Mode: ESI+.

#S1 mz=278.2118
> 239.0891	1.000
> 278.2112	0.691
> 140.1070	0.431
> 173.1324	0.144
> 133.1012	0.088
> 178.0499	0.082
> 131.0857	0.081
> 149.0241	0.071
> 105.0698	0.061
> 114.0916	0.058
Ion C17H28NO2+, likely [M+H]+ of C17H27NO2; structure open. RT 2.3 min.

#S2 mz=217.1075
> 155.0703	1.000 C8H11O3+
> 173.0809	0.914 C8H13O4+
> 217.1072	0.696 C10H17O5+ precursor
> 111.0441	0.640 C6H7O2+
> 129.0546	0.209 C6H9O3+
> 101.0598	0.154 C5H9O2+
> 83.0493	0.145 C5H7O+
> 89.0598	0.120 C4H9O2+
> 178.0499	0.119
> 174.0842	0.105
[M+H]+ of C10H16O5; best candidate, uncertain: Lactone G (AA-DEG), O=C1CCCCC(=O)OCCOCCO1. Confidence 0.62. RT 2.3 min.
Ranked candidates for C10H16O5 [M+H]+: 0.62 Lactone G (AA-DEG), O=C1CCCCC(=O)OCCOCCO1; 0.38 other

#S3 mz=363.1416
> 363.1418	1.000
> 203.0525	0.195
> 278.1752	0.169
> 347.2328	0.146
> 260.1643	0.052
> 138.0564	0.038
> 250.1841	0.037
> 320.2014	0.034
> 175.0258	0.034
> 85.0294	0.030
Ion formula C17H24NaO7+; adduct and structure open. A better scan would help confirm this. RT 2.4 min.

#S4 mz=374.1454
> 177.1274	1.000 C12H17O+
> 91.0543	0.816 C7H7+
> 85.0285	0.476 C4H5O2+
> 127.0390	0.457 C6H7O3+
> 166.0499	0.454 C8H8NO3+
> 159.1169	0.404 C12H15+
> 105.0183	0.382 C3H5O4+
> 194.0449	0.336 C9H8NO4+
> 97.0285	0.224 C5H5O2+
> 145.0496	0.208 C6H9O4+
Best ion formula, uncertain: C16H24NO9+. Confidence 0.84. RT 2.4 min.

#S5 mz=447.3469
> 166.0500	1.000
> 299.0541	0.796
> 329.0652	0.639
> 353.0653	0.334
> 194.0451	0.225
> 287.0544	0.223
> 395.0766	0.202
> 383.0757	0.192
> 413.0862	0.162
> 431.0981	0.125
Best ion formula, uncertain: C28H47O4+. A better scan would help confirm this. Much of the strong signal is not assigned to this ion. RT 2.4 min.

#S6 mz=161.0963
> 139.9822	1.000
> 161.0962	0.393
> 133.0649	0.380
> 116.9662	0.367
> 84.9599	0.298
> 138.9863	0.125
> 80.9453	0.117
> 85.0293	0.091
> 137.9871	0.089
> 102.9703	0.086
Best ion formula, uncertain: C11H13O+. A better scan would help confirm this. Much of the strong signal is not assigned to this ion. RT 2.4 min.

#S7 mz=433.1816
> 166.0500	1.000 C8H8NO3+
> 194.0448	0.215 C9H8NO4+
> 167.0534	0.114
> 196.0605	0.111 C9H10NO4+
> 195.0520	0.085
> 226.0711	0.058 C10H12NO5+
> 123.0440	0.032
> 138.0549	0.031
> 224.0554	0.024
> 122.0600	0.023
Ion C18H29N2O10+, likely [M+NH4]+ of C18H25NO10; structure open. Confidence 0.80. RT 2.4 min.

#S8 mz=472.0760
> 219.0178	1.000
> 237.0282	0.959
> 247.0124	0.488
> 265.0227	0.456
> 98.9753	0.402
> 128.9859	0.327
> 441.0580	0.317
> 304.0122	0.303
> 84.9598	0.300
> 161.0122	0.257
Likely metal adduct ion. Confidence 0.78. RT 2.4 min.

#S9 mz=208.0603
> 166.0500	1.000 C8H8NO3+
> 149.0473	0.221 C8H7NO2+•
> 167.0535	0.209
> 120.0445	0.199 C7H6NO+
> 165.0422	0.197 C8H7NO3+•
> 95.0492	0.118 C6H7O+
> 150.0187	0.084 C7H4NO3+
> 84.9598	0.081
> 125.0598	0.056 C7H9O2+
> 134.0237	0.051 C7H4NO2+
Best ion formula, uncertain: C10H10NO4+. Confidence 0.81. RT 2.4 min.

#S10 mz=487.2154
> 487.2150	1.000 C21H36NaO11+ precursor
> 325.1617	0.045 C15H26NaO6+
> 327.1774	0.026 C15H28NaO6+
> 259.0787	0.024 C9H16NaO7+
> 234.9936	0.021
> 203.0525	0.013 C6H12NaO6+
> 158.9740	0.012
> 239.9991	0.011
> 216.9828	0.009 C3H5O11+
> 251.1287	0.008 C14H19O4+
Ion C21H36NaO11+, likely [M+Na]+ of C21H36O11; structure open. Confidence 0.77. RT 2.4 min.

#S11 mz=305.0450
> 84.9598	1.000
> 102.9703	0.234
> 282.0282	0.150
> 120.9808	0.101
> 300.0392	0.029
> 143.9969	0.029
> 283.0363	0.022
Likely inorganic or metal-containing ion. Confidence 0.80. RT 2.4 min.

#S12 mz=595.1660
> 409.0919	1.000
> 287.0547	0.906 C15H11O6+
> 295.0597	0.812 C17H11O5+
> 307.0594	0.701 C18H11O5+
> 337.0702	0.656 C19H13O6+
> 325.0699	0.613 C18H13O6+
> 391.0817	0.595
> 481.1136	0.505 C25H21O10+
> 303.0499	0.483 C15H11O7+
> 379.0805	0.436
Ion formula C27H31O15+; adduct and structure open. Confidence 1.00. RT 2.4 min.

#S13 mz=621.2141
> 287.0546	1.000 C15H11O6+
> 271.0598	0.884 C15H11O5+
> 621.2148	0.703 C28H38NaO14+ precursor
> 232.0705	0.271 C11H13NaO4+•
> 288.0579	0.226
> 233.0770	0.103
> 438.1186	0.081
> 185.0425	0.080 C6H10NaO5+
> 327.0490	0.074
> 439.1224	0.060
Tentatively COc1cc(C(O)C(COC2OC(CO)C(O)C(O)C2O)Oc2c(OC)cc(C=CCO)cc2OC)cc(OC)c1O or a related isomer (C28H38O14, [M+Na]+). Confidence 0.52. RT 2.4 min.
Ranked candidates for C28H38O14 [M+Na]+: 0.17 COc1cc(C(O)C(COC2OC(CO)C(O)C(O)C2O)Oc2c(OC)cc(C=CCO)cc2OC)cc(OC)c1O; 0.05 COc1cc(C(OC2OC(CO)C(O)C(O)C2O)C(CO)Oc2c(OC)cc(C=CCO)cc2OC)cc(OC)c1O; 0.04 COc1cc(C(O)C(COC2C(O)OC(CO)C(O)C2O)Oc2c(OC)cc(C=CCO)cc2OC)cc(OC)c1O; 0.74 other

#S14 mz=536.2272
> 211.1329	1.000 C12H19O3+
> 179.0485	0.767
> 308.0906	0.466 C10H18N3O6S+
> 193.1223	0.440 C12H17O2+
> 162.0221	0.408 C5H8NO3S+
> 76.0218	0.233 C2H6NS+
> 233.0592	0.204
> 212.1364	0.167
> 81.0336	0.164 C5H5O+
> 517.2246	0.100
Ion C22H38N3O10S+, likely [M+H]+ of C22H37N3O10S; structure open. Confidence 0.73. RT 2.4 min.

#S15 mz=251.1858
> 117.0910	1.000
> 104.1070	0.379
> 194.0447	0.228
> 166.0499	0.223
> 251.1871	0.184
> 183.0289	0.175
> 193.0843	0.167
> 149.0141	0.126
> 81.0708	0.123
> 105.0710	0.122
Best ion formula, uncertain: C12H27O5+. A better scan would help confirm this. RT 2.4 min.

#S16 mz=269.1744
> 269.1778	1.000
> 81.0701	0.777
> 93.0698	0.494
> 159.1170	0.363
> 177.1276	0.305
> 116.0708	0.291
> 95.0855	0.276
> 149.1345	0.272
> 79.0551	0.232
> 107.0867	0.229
Low-mass fragments fit 95.0855 C7H11+, 93.0698 C7H9+, 81.0701 C6H9+, 79.0551 C6H7+. RT 2.4 min.

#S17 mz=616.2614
> 209.0807	1.000 C11H13O4+
> 291.1201	0.749
> 149.0599	0.363 C9H9O2+
> 177.0570	0.334 C13H7N+•
> 453.1814	0.307
> 292.1284	0.255
> 455.1960	0.253 C25H29NO7+•
> 181.0885	0.248 C13H11N+•
> 454.1848	0.220 C25H28NO7+
> 293.1381	0.218 C16H21O5+
Best ion formula, uncertain: C28H42NO14+. Confidence 0.58. RT 2.4 min.

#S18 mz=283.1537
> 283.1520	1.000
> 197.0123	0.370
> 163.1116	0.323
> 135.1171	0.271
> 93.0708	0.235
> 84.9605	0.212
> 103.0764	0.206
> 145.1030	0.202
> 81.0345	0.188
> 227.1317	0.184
Low-mass fragments fit 135.1171 C10H15+, 93.0708 C7H9+. RT 2.4 min.

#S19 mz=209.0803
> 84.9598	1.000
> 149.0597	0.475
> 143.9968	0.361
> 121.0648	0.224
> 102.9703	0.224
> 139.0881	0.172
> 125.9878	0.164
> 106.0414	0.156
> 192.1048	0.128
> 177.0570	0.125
Ion formula C11H13O4+; adduct and structure open. Much of the strong signal is not assigned to this ion. RT 2.4 min.

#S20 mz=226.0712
> 166.0499	1.000 C8H8NO3+
> 95.0491	0.119 C6H7O+
> 167.0536	0.117
> 110.0601	0.114 C6H8NO+
> 123.0440	0.112 C7H7O2+
> 122.0601	0.091 C7H8NO+
> 138.0550	0.076 C7H8NO2+
> 162.0076	0.050
> 151.0265	0.045
> 84.9598	0.036
[M+H]+ of C10H11NO5; best candidate, uncertain: HDMBOA, COc1ccc2c(c1)OC(O)C(=O)N2OC. Confidence 0.65. RT 2.4 min.
Ranked candidates for C10H11NO5 [M+H]+: 0.65 HDMBOA, COc1ccc2c(c1)OC(O)C(=O)N2OC; 0.04 4-hydroxy-2,7-dimethoxy-1,4-benzoxazin-3-one, COc1ccc2c(c1)OC(OC)C(=O)N2O; 0.03 COC(=O)C(=O)Nc1cc(OC)ccc1O (in silico); 0.28 other

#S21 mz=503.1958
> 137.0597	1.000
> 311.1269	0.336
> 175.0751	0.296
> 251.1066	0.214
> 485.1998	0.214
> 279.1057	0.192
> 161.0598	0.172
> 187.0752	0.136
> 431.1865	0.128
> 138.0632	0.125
Unknown. RT 2.5 min.

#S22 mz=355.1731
> 203.0526	1.000 C6H12NaO6+
> 355.1729	0.988 C16H28NaO7+ precursor
> 201.0370	0.265 C6H10NaO6+
> 105.0182	0.188 C3H5O4+
> 85.0285	0.159 C4H5O2+
> 127.0390	0.142 C6H7O3+
> 204.0562	0.078
> 87.0078	0.066 C3H3O3+
> 97.0284	0.065 C5H5O2+
> 145.0497	0.054 C6H9O4+
Ion C16H28NaO7+, likely [M+Na]+ of C16H28O7; structure open. Confidence 0.71. RT 2.5 min.

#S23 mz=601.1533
> 601.1511	1.000 C27H30NaO14+ precursor
> 455.0961	0.417 C21H20NaO10+
> 437.0946	0.344 C16H21O14+
> 583.1512	0.330
> 289.0576	0.208
> 441.1773	0.185
> 438.0941	0.122 C21H19NaO9+•
> 140.0694	0.111
> 85.0293	0.090 C4H5O2+
> 439.1031	0.087 C23H19O9+
Tentatively Vitexin-2''-O-rhamnoside, CC1OC(OC2C(c3c(O)cc(O)c4c(=O)cc(-c5ccc(O)cc5)oc34)OC(CO)C(O)C2O)C(O)C(O)C1O or a related isomer (C27H30O14, [M+Na]+). Confidence 0.60. RT 2.5 min.
Ranked candidates for C27H30O14 [M+Na]+: 0.39 Vitexin-2''-O-rhamnoside, CC1OC(OC2C(c3c(O)cc(O)c4c(=O)cc(-c5ccc(O)cc5)oc34)OC(CO)C(O)C2O)C(O)C(O)C1O; 0.03 CC1OC(Oc2ccc(-c3cc(=O)c4c(O)cc(OC5OC(CO)C(O)C(O)C5O)cc4o3)cc2)C(O)C(O)C1O; 0.58 other

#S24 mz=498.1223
> 248.0529	1.000 C10H11NNaO5+
> 498.1216	0.972 C19H25NNaO13+ precursor
> 283.1536	0.350 C15H23O5+
> 336.0690	0.191 C13H15NNaO8+
> 249.0564	0.132
> 410.1062	0.092
> 301.1643	0.078
> 284.1619	0.060
> 163.1120	0.054 C11H15O+
> 318.0582	0.052 C13H13NNaO7+
Best ion formula, uncertain: C19H25NNaO13+. Confidence 0.51. RT 2.5 min.

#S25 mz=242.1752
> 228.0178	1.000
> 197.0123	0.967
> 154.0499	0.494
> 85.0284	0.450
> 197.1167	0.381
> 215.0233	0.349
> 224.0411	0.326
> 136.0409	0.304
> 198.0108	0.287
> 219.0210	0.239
Ion formula C13H24NO3+; adduct and structure open. A better scan would help confirm this. Much of the strong signal is not assigned to this ion. RT 2.5 min.

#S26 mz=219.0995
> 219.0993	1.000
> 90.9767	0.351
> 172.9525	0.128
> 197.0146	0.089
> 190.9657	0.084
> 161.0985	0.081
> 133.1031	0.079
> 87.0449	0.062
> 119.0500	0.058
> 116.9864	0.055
Ion formula C11H16NaO3+; adduct and structure open. Another ion of the same compound would help confirm this. RT 2.5 min.

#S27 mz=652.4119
> 301.0700	1.000
> 89.0598	0.975 C4H9O2+
> 133.0860	0.582 C6H13O3+
> 302.0751	0.172
> 177.1125	0.171 C8H17O4+
> 87.0451	0.136 C4H7O2+
> 150.0570	0.036
> 134.0901	0.032
> 137.0604	0.031
> 635.3943	0.029
Ion formula C28H62NO15+; adduct and structure open. Class: Organooxygen compounds. Confidence 0.92. RT 2.5 min.

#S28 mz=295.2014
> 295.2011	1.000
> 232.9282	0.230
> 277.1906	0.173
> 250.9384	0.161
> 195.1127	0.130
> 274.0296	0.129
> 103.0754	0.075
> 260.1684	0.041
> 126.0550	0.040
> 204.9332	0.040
Mass differences fit H2O to 277.1906. RT 2.5 min.

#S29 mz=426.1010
> 176.0319	1.000 C7H7NNaO3+
> 426.1008	0.619 C16H21NNaO11+ precursor
> 185.0421	0.313 C6H10NaO5+
> 338.0843	0.230 C13H17NNaO8+
> 177.0354	0.086
> 85.0285	0.061 C4H5O2+
> 339.0885	0.040
> 111.0053	0.037
> 186.0463	0.028
> 127.0388	0.023
Ion C16H21NNaO11+, likely [M+Na]+ of C16H21NO11; structure open. Confidence 0.82. RT 2.6 min.

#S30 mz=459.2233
> 135.1169	1.000 C10H15+
> 211.1692	0.931 C13H23O2+
> 193.1587	0.856 C13H21O+
> 109.1012	0.848 C8H13+
> 175.1482	0.828 C13H19+
> 119.0856	0.388 C9H11+
> 95.0865	0.283 C7H11+
> 85.0285	0.280 C4H5O2+
> 127.0390	0.270 C6H7O3+
> 133.1028	0.240
Tentatively CC1=CC(=O)CC(C)(C)C1CCC(C)OC1OC(COC(=O)CC(=O)O)C(O)C(O)C1O or a related isomer (C22H34O10, [M+H]+). Class: Fatty Acyls. Confidence 0.68. RT 2.6 min.
Ranked candidates for C22H34O10 [M+H]+: 0.68 CC1=CC(=O)CC(C)(C)C1CCC(C)OC1OC(COC(=O)CC(=O)O)C(O)C(O)C1O; 0.32 other

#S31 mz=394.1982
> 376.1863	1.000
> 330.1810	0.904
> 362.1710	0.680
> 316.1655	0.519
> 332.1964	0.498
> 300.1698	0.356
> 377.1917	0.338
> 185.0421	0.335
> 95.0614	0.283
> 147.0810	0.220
Mass differences fit H2O to 376.1863, CH4O to 362.1710, CH2O2 + H2O to 330.1810. RT 2.6 min.

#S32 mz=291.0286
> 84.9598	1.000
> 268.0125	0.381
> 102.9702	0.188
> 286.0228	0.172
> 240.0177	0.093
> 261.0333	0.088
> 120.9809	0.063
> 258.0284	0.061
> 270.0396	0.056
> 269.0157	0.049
Likely calcium adduct ion: CaC11H11N2O5+. Confidence 0.65. RT 2.6 min.

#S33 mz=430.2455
> 216.1232	1.000 C10H18NO4+
> 430.2443	0.369 C21H36NO8+ precursor
> 123.1168	0.267 C9H15+
> 159.0652	0.235 C7H11O4+ (*CCOC(=O)CCC(=O)OC)
> 163.1119	0.199 C11H15O+
> 89.0598	0.174 C4H9O2+ (*CCC(=O)OC)
> 133.0860	0.162 C6H13O3+
> 217.1263	0.120
> 115.0391	0.115 C5H7O3+ (*C(=O)CCC(=O)OC)
> 81.0699	0.100 C6H9+
Likely COC(=O)CCC(=O)OCCN1C(C)(C)CC(OC(=O)CCC(=O)OC)CC1(C)C (C21H35NO8, [M+H]+). Confidence 0.75. RT 2.6 min.
Ranked candidates for C21H35NO8 [M+H]+: 0.75 COC(=O)CCC(=O)OCCN1C(C)(C)CC(OC(=O)CCC(=O)OC)CC1(C)C; 0.25 other

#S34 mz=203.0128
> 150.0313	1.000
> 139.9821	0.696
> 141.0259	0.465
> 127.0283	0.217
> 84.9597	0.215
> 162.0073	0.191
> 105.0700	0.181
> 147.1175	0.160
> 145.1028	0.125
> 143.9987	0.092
Unknown. RT 2.6 min.

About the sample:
Source: Zea mays
Mass spectrometer: Q-Exactive
Preparation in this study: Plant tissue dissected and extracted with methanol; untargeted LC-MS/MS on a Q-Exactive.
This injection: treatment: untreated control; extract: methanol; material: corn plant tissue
Project: Corn-Bacillus Interaction V
MassIVE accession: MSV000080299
